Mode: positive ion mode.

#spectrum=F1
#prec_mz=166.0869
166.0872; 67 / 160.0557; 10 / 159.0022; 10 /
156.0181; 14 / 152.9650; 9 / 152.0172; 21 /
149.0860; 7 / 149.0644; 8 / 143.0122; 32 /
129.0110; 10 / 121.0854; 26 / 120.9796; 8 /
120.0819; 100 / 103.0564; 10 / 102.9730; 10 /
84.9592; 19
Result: Ion formula C9H12NO2+; adduct and structure open. Elutes at 50 s.

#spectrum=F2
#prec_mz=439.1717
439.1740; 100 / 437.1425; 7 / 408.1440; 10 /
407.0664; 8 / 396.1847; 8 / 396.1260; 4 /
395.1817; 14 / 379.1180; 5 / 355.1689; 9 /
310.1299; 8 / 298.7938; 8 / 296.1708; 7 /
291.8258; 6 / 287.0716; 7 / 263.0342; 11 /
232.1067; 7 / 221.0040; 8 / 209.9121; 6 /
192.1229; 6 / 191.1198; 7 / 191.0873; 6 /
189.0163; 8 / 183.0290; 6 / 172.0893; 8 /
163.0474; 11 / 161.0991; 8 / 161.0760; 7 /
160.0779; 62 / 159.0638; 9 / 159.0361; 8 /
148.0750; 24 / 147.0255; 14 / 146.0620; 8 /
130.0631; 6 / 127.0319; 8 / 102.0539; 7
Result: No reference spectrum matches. Formula: undetermined. Losses from the precursor: CO2 to 395.1817, C5H7NO3 to 310.1299. Elutes at 76 s.

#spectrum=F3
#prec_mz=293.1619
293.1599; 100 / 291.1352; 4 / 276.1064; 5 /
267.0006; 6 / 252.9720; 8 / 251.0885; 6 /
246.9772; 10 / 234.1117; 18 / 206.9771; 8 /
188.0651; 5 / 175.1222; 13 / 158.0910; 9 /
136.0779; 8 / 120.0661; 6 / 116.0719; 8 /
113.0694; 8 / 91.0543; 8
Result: C14H21N4O3+; most likely C14H20N4O3 as [M+H]+. No structure assigned. Elutes at 89 s.

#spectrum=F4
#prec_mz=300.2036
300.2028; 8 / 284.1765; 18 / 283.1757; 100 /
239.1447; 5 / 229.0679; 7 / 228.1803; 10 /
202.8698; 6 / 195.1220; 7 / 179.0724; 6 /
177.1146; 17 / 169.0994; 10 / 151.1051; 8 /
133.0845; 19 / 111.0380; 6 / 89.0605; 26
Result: Ion formula probably C12H30NO7+. This ion alone may not settle the call. Elutes at 90 s.
Peak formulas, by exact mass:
  300.2028: C12H30NO7+ (precursor)
  283.1757: C12H27O7+ (loss of NH3)
  195.1220: C8H19O5+
  133.0845: C6H13O3+
  89.0605: C4H9O2+

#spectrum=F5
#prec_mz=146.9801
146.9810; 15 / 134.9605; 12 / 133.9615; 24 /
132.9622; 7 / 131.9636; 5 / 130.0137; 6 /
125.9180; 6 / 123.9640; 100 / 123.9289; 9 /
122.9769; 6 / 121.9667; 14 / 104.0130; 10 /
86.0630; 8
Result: Reads as inorganic or metal-containing ion. Elutes at 135 s.

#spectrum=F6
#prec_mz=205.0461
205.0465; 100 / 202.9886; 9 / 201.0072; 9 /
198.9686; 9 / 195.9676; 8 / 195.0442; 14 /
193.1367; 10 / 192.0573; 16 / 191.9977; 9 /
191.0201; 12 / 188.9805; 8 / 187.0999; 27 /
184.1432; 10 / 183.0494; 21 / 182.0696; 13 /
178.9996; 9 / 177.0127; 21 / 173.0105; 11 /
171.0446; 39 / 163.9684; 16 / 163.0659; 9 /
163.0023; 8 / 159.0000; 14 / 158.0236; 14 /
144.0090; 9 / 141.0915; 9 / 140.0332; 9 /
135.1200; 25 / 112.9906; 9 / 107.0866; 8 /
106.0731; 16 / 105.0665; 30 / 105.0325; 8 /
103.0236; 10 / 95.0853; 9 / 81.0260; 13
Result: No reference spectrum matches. Formula: undetermined. Elutes at 157 s.

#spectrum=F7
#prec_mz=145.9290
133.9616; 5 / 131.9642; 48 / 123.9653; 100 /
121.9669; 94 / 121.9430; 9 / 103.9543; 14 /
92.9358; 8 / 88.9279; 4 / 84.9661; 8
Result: Reads as inorganic or metal-containing ion. Elutes at 899 s.

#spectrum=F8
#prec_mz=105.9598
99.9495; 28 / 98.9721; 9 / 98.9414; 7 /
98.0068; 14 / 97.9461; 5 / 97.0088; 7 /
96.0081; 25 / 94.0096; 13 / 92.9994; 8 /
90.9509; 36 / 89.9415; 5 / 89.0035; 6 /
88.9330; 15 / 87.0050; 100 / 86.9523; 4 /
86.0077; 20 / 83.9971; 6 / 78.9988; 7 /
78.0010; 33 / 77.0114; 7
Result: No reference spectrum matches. Formula: undetermined. Losses from the precursor: NH3 to 88.9330. Elutes at 900 s.

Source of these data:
Organism: Citrus sinensis
Acquired on: maXis 4G
Study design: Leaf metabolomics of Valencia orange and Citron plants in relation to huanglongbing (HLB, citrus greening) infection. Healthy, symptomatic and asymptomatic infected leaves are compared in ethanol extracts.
Extract: ethanol
Material: leaf
Strain: Valencia orange
Dataset: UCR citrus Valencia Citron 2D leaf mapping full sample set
